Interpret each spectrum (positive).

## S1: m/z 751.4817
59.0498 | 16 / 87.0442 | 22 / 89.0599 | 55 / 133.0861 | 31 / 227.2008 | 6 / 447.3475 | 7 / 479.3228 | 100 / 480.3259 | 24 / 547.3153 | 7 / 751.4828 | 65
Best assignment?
No confident match or formula. Retention 155 s.

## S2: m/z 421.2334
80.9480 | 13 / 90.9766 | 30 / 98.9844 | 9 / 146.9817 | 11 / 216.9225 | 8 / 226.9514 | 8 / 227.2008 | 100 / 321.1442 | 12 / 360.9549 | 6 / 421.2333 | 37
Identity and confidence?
[M+Na]+ of C18H39O7P; best candidate, uncertain: Tri(butoxyethyl)phosphate, CCCCOCCOP(=O)(OCCOCCCC)OCCOCCCC. Likely class: Organic phosphoric acids and derivatives. A better scan would help confirm this. Retention 155 s.
Peak assignments: 421.2333 = precursor; 321.1442 = C12H27NaO6P+ (loss of C6H12O); 227.2008 = C14H27O2+ (loss of C4H12NaO5P); 146.9817 = C2H5NaO4P+
Chance of each structure for C18H39O7P [M+Na]+: Tri(butoxyethyl)phosphate, CCCCOCCOP(=O)(OCCOCCCC)OCCOCCCC 68%; tris(6-hydroxyhexyl) phosphate, O=P(OCCCCCCO)(OCCCCCCO)OCCCCCCO 5%; tris[2-(2-methylpropoxy)ethyl] phosphate, CC(C)COCCOP(=O)(OCCOCC(C)C)OCCOCC(C)C 5%; none of these 22%

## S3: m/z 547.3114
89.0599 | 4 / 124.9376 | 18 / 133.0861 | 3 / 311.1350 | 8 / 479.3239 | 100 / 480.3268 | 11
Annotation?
Formula candidates: C28H51O6S2+ 0.11. Retention 157 s.

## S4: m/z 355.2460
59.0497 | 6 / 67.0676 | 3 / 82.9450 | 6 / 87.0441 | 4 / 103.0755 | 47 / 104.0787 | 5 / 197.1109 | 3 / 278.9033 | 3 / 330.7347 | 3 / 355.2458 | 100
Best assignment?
Formula candidates: C20H35O5+ 0.11. Retention 158 s.

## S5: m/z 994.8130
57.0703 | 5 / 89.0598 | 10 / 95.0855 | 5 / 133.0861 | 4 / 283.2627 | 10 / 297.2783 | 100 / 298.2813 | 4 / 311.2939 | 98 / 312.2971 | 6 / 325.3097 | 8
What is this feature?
Tentative composition C55H112NO13+. Retention 160 s.
Peak assignments: 325.3097 = C21H41O2+; 311.2939 = C20H39O2+; 297.2783 = C19H37O2+; 283.2627 = C18H35O2+; 95.0855 = C7H11+; 57.0703 = C4H9+
Chance of each structure for C55H108O13 [M+NH4]+: CCCCCCCCCCCCCCCCCC(=O)OCCOCCOCCOCCOCCOCCOCCOCCOCCOCCOC(=O)CCCCCCCCCCCCCCCC (in silico) 22%; none of these 78%

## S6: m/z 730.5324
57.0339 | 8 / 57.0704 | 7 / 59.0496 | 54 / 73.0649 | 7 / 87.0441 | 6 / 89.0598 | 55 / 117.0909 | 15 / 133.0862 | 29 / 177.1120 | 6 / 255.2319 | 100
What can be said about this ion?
Tentatively CCCCCCCCCCCCCC(=O)OCCOCCOCCOCCOCCOCCOCCOCCOCCOCCOCCO or a related isomer (C36H72O13, [M+NH4]+). Retention 163 s.
Peak assignments: 255.2319 = C16H31O2+; 177.1120 = C8H17O4+; 133.0862 = C6H13O3+; 117.0909 = C6H13O2+; 89.0598 = C4H9O2+; 87.0441 = C4H7O2+; 73.0649 = C4H9O+; 59.0496 = C3H7O+; 57.0704 = C4H9+; 57.0339 = C3H5O+
Chance of each structure for C36H72O13 [M+NH4]+: CCCCCCCCCCCCCC(=O)OCCOCCOCCOCCOCCOCCOCCOCCOCCOCCOCCO 61%; none of these 39%

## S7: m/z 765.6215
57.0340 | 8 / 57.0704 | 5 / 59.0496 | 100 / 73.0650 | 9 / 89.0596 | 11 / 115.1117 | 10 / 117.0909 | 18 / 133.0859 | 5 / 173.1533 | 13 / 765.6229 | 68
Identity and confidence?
Tentatively CCCCCCCCCCCCCCCCCC(=O)OCCOCCOCCOCCOCCOC(=O)CCCCCCCCCCCCCCC or a related isomer (C44H86O8, [M+Na]+). This ion alone may not settle the call. Retention 163 s.
Peak assignments: 765.6229 = precursor; 173.1533 = C10H21O2+; 117.0909 = C6H13O2+; 115.1117 = C7H15O+; 73.0650 = C4H9O+; 59.0496 = C3H7O+; 57.0704 = C4H9+; 57.0340 = C3H5O+

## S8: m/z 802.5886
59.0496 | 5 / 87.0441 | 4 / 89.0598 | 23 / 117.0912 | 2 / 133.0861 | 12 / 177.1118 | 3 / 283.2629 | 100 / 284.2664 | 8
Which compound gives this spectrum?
Tentatively CCCCCCCCCCCCCCCC(=O)OCCOCCOCCOCCOCCOCCOCCOCCOCCOCCOCCOCCO or a related isomer (C40H80O14, [M+NH4]+). Retention 167 s.
Peak assignments: 283.2629 = C18H35O2+; 133.0861 = C6H13O3+; 89.0598 = C4H9O2+; 59.0496 = C3H7O+
Chance of each structure for C40H80O14 [M+NH4]+: CCCCCCCCCCCCCCCC(=O)OCCOCCOCCOCCOCCOCCOCCOCCOCCOCCOCCOCCO 42%; none of these 58%

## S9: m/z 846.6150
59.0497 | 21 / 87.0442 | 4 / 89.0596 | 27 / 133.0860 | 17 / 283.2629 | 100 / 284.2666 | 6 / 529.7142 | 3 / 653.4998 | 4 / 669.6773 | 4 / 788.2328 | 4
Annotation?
Tentatively CCCCCCCCCCCCCCCC(=O)OCCOCCOCCOCCOCCOCCOCCOCCOCCOCCOCCOCCOCCO or a related isomer (C42H84O15, [M+NH4]+). Retention 168 s.
Peak assignments: 283.2629 = C18H35O2+; 133.0860 = C6H13O3+; 89.0596 = C4H9O2+; 87.0442 = C4H7O2+; 59.0497 = C3H7O+
Chance of each structure for C42H84O15 [M+NH4]+: CCCCCCCCCCCCCCCC(=O)OCCOCCOCCOCCOCCOCCOCCOCCOCCOCCOCCOCCOCCO 42%; none of these 58%

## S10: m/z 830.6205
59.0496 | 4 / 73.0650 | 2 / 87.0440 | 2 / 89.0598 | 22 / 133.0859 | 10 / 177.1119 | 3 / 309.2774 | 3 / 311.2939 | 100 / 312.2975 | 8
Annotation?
Tentatively CCCCCCCCCCCCCCCCCC(=O)OCCOCCOCCOCCOCCOCCOCCOCCOCCOCCOCCOCCO or a related isomer (C42H84O14, [M+NH4]+). Retention 174 s.
Peak assignments: 311.2939 = C20H39O2+; 133.0859 = C6H13O3+; 89.0598 = C4H9O2+
Chance of each structure for C42H84O14 [M+NH4]+: CCCCCCCCCCCCCCCCCC(=O)OCCOCCOCCOCCOCCOCCOCCOCCOCCOCCOCCOCCO 42%; none of these 58%

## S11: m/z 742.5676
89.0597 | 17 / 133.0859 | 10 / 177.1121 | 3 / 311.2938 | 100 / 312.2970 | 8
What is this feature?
Tentatively CCCCCCCCCCCCCCCCCC(=O)OCCOCCOCCOCCOCCOCCOCCOCCOCCOCCO or a related isomer (C38H76O12, [M+NH4]+). Likely class: Fatty Acyls. Retention 174 s.
Peak assignments: 311.2938 = C20H39O2+; 133.0859 = C6H13O3+; 89.0597 = C4H9O2+
Chance of each structure for C38H76O12 [M+NH4]+: CCCCCCCCCCCCCCCCCC(=O)OCCOCCOCCOCCOCCOCCOCCOCCOCCOCCO 55%; none of these 45%

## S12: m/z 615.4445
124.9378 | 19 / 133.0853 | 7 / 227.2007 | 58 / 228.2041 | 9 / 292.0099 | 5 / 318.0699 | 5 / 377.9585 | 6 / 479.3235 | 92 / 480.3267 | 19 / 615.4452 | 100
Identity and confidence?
Formula candidates: C34H63O9+ 0.20. Retention 176 s.

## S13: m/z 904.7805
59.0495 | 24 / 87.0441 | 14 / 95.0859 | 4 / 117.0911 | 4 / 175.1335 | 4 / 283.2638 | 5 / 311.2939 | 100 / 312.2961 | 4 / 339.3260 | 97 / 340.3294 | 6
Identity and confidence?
No confident match or formula. Retention 184 s.

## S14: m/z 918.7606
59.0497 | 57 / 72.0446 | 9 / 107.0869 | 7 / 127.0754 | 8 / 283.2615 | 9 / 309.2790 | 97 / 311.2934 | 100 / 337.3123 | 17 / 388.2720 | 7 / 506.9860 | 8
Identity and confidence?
Unknown. Retention 185 s.

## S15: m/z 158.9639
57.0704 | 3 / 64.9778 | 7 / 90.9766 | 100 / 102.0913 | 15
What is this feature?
Reads as inorganic or metal-containing ion. Retention 187 s.

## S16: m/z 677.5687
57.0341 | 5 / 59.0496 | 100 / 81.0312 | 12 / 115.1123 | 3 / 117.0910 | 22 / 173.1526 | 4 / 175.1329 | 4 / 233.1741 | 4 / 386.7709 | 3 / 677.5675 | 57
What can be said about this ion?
Formula candidates: C42H77O6+ 0.50; C40H78NaO6+ 0.17. The first would be C42H76O6 as [M+H]+. If C42H77O6+: main product ions: 173.1526 C10H21O2+, 117.0910 C6H13O2+, 59.0496 C3H7O+, 57.0341 C3H5O+. Retention 194 s.

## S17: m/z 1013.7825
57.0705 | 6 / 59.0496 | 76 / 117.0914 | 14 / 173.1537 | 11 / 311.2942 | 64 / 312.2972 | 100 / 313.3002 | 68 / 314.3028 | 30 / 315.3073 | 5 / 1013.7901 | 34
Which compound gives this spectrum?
Not annotated. Retention 204 s.

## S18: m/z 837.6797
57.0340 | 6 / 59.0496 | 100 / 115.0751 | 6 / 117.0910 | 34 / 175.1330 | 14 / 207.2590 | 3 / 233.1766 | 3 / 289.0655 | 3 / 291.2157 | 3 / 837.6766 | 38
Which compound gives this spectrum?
No annotation. Retention 228 s.

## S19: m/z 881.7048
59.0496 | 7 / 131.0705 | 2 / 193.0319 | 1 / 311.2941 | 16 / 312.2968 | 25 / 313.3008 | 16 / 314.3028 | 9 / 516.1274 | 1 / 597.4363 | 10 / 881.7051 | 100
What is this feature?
Unknown. Retention 230 s.

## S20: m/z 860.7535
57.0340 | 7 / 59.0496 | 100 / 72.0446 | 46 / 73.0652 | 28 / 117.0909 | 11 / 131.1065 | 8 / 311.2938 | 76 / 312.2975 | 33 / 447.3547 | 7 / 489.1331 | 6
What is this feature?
Unknown. Retention 234 s.

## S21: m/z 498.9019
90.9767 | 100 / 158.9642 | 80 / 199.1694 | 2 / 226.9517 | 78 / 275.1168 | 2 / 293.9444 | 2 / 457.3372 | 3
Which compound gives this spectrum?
Reads as salt cluster ion (C7H3O10F6Na6+). Retention 238 s.

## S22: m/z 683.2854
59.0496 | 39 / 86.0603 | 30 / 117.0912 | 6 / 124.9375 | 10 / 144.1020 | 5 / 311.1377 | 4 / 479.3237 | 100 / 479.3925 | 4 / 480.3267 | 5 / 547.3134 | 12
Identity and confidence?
No confident match or formula. Retention 240 s.

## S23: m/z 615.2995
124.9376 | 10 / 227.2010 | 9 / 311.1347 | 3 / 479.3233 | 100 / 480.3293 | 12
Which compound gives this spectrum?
Formula candidates: C28H48NaO13+ 0.10. Retention 242 s.

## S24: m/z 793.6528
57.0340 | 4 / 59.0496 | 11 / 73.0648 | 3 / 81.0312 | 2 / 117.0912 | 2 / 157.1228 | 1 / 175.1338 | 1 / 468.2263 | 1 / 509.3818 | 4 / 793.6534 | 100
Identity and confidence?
No confident match or formula. Retention 252 s.

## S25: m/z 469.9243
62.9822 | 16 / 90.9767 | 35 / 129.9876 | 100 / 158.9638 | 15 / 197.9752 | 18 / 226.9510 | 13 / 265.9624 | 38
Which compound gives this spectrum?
Reads as inorganic or metal-containing ion. Retention 255 s.

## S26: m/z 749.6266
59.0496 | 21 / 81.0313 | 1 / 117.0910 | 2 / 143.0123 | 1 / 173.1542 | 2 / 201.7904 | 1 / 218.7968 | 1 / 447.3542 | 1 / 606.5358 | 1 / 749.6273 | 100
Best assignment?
Unknown. Retention 267 s.

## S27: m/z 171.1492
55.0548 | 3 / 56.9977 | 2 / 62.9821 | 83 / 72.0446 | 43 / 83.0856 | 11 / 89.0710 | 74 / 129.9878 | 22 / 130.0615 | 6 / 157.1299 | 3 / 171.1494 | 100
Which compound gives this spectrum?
Ion C9H19N2O+, likely [M+H]+ of C9H18N2O; structure open. Retention 267 s.
Peak assignments: 171.1494 = precursor; 89.0710 = C3H9N2O+ (loss of C6H10); 83.0856 = C6H11+ (loss of C3H8N2O); 72.0446 = C3H6NO+ (loss of C6H13N)
Chance of each structure for C9H18N2O [M+H]+: 3-Cyclohexyl-1,1-dimethylurea, CN(C)C(=O)NC1CCCCC1 16%; none of these 84%

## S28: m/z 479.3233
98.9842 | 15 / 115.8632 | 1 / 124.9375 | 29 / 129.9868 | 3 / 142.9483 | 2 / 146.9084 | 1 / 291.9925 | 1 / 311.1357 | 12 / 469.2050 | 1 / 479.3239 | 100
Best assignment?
Tentative composition C24H47O9+. Possibly formed in the source. Retention 276 s.

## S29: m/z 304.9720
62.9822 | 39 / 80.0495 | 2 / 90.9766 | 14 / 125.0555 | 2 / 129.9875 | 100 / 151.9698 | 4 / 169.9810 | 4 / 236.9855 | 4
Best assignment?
Reads as inorganic or metal-containing ion. Retention 282 s.

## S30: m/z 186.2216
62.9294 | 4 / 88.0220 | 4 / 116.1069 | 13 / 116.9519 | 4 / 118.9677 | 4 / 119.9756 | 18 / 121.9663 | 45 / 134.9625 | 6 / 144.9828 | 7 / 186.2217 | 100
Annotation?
Tentative composition C12H28N+. Possibly formed in the source. Retention 288 s.

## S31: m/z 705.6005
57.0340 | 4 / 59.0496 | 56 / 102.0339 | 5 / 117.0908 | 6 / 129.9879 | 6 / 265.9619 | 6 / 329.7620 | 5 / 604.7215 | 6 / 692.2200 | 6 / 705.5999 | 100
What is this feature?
No annotation. Retention 290 s.

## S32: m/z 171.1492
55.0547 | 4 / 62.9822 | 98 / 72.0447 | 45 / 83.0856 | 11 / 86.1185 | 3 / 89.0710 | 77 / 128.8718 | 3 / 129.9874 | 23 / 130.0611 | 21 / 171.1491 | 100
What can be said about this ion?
Ion C9H19N2O+, likely [M+H]+ of C9H18N2O; structure open. Retention 298 s.

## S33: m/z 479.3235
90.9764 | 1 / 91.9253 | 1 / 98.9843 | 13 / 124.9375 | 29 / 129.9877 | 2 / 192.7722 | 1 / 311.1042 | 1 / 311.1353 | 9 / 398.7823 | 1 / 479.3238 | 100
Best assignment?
Ion formula C28H44N2NaO3+; adduct and structure open. This ion alone may not settle the call. Retention 322 s.

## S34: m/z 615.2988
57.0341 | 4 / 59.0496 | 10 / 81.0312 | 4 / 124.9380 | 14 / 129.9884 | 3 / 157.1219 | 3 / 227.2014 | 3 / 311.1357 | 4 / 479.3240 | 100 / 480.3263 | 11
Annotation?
Tentative composition C30H47O13+. This ion alone may not settle the call. Retention 327 s.

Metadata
Instrument: Q Exactive
Study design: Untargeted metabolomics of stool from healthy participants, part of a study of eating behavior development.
Method: C18 RP-UHPLC, Q Exactive, positive mode
Run type: blank
Study: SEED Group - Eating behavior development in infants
Tags: Metabolomics
